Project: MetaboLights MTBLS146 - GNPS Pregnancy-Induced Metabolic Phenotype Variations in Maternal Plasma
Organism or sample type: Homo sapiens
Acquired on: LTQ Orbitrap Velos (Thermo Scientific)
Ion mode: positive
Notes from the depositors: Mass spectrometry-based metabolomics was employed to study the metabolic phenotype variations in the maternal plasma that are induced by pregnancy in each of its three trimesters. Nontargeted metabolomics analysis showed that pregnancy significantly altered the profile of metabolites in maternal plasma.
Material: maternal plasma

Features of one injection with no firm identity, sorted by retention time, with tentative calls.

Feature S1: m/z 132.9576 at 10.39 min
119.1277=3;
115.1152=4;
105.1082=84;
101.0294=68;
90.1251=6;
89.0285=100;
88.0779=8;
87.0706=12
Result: Reads as inorganic or metal-containing ion. A better scan would help confirm this.

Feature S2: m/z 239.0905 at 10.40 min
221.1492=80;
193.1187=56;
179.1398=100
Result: Ion formula probably C12H15O5+. A better scan would help confirm this. Some main peaks are unassigned, so the spectrum may be mixed.

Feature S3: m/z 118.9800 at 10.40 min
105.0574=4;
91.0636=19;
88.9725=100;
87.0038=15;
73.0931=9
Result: Reads as inorganic or metal-containing ion. A better scan would help confirm this.

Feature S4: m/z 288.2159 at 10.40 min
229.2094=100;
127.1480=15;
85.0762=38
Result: The ion is C15H30NO4+. A better scan would help confirm this. Some main peaks are unassigned, so the spectrum may be mixed.

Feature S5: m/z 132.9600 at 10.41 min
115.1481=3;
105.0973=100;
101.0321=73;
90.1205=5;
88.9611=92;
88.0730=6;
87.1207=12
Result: Reads as inorganic or metal-containing ion. A better scan would help confirm this.

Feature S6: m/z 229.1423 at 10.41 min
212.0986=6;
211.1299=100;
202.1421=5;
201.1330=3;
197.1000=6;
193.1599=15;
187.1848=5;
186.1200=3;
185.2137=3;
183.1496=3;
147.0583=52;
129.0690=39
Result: Ion formula probably C12H21O4+. A better scan would help confirm this.

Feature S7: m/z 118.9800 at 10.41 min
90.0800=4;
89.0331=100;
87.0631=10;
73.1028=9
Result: Reads as inorganic or metal-containing ion. A better scan would help confirm this.

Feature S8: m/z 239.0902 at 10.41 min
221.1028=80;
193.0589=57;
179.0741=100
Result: Ion formula probably C12H15O5+. A better scan would help confirm this. Some main peaks are unassigned, so the spectrum may be mixed.

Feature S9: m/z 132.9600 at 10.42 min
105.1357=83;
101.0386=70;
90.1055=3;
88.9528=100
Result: Reads as inorganic or metal-containing ion. A better scan would help confirm this.

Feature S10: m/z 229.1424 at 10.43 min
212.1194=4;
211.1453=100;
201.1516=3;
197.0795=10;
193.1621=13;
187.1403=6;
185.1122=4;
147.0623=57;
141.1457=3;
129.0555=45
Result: The ion is C12H21O4+. A better scan would help confirm this. Some main peaks are unassigned, so the spectrum may be mixed.

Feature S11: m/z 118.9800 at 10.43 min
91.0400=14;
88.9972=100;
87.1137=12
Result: Reads as inorganic or metal-containing ion. A better scan would help confirm this.

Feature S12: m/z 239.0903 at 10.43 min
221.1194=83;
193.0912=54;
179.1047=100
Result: Ion formula probably C12H15O5+. A better scan would help confirm this. Some main peaks are unassigned, so the spectrum may be mixed.

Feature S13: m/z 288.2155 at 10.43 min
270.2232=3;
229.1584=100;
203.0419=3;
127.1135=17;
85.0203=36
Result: Ion formula probably C15H30NO4+. A better scan would help confirm this. Some main peaks are unassigned, so the spectrum may be mixed.

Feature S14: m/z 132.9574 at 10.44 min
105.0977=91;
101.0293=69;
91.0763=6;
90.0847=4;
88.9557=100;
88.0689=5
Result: Reads as inorganic or metal-containing ion. A better scan would help confirm this.

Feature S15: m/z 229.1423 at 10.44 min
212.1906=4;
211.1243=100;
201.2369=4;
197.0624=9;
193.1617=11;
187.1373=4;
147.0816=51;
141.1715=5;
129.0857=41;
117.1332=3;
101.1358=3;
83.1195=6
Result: Ion formula probably C12H21O4+. A better scan would help confirm this. Some main peaks are unassigned, so the spectrum may be mixed.

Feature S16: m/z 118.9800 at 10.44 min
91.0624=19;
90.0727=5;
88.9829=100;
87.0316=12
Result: Reads as inorganic or metal-containing ion. A better scan would help confirm this.

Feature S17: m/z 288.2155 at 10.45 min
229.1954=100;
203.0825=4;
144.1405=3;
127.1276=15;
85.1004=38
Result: Ion formula probably C15H30NO4+. A better scan would help confirm this. Some main peaks are unassigned, so the spectrum may be mixed.

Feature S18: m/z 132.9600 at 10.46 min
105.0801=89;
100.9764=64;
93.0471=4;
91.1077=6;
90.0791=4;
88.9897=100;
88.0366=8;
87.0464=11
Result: Reads as inorganic or metal-containing ion. A better scan would help confirm this.

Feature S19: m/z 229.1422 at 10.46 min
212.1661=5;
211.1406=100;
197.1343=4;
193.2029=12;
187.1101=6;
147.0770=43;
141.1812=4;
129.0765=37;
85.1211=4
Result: Ion formula probably C12H21O4+. A better scan would help confirm this. Some main peaks are unassigned, so the spectrum may be mixed.

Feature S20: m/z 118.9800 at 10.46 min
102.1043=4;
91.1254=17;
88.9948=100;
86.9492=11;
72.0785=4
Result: Reads as inorganic or metal-containing ion. A better scan would help confirm this.

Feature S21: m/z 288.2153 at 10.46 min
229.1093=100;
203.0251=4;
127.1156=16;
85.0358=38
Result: Ion formula probably C15H30NO4+. A better scan would help confirm this. Some main peaks are unassigned, so the spectrum may be mixed.

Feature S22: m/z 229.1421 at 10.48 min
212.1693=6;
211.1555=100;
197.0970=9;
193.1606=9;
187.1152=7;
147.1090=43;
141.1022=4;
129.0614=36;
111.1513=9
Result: Ion formula probably C12H21O4+. A better scan would help confirm this. Some main peaks are unassigned, so the spectrum may be mixed.

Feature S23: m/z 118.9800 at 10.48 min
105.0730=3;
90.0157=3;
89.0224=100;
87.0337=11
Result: Reads as inorganic or metal-containing ion. A better scan would help confirm this.

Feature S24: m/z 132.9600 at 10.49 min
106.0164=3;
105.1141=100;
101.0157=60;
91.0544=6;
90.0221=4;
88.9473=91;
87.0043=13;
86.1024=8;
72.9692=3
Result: Reads as inorganic or metal-containing ion. A better scan would help confirm this.

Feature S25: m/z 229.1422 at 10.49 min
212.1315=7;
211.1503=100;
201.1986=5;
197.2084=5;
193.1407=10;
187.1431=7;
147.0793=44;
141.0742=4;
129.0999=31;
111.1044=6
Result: Ion formula probably C12H21O4+. A better scan would help confirm this. Some main peaks are unassigned, so the spectrum may be mixed.
